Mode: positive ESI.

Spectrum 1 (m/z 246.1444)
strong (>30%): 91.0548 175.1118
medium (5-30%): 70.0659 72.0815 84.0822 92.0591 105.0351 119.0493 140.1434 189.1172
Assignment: Fragments with one fitting formula: 140.1434 C9H18N+, 72.0815 C4H10N+, 70.0659 C4H8N+. Often a marker: 70.0659 (proline immonium); isomers are possible. Candidate ion formulas, none certain: C10H20N3O4+ 0.60. If right, neutral C10H19N3O4, [M+H]+. RT = 5.9 min

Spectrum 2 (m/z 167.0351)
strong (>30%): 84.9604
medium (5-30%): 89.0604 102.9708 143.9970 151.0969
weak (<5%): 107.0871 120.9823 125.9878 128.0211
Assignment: Probably not a sample metabolite as such: calcium adduct ion, CaC5H12O2Na+. RT = 5.9 min

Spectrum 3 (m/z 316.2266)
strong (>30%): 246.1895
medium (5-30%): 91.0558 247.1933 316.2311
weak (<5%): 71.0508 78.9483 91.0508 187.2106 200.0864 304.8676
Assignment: Ion formula probably C20H30NO2+. Much of the strong signal is not assigned to this ion. RT = 6.2 min

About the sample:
Species named by the depositors: Law enforcement seizures, Powder
Preparation in this study: Powders dissolved in methanol (1 mg/mL), diluted 1000-fold (about 1 mg/L). LC-HRMS in positive mode on Q Exactive (data-dependent acquisition) and Xevo G2-S QTOF (data-independent acquisition).
Extract: methanol
Material: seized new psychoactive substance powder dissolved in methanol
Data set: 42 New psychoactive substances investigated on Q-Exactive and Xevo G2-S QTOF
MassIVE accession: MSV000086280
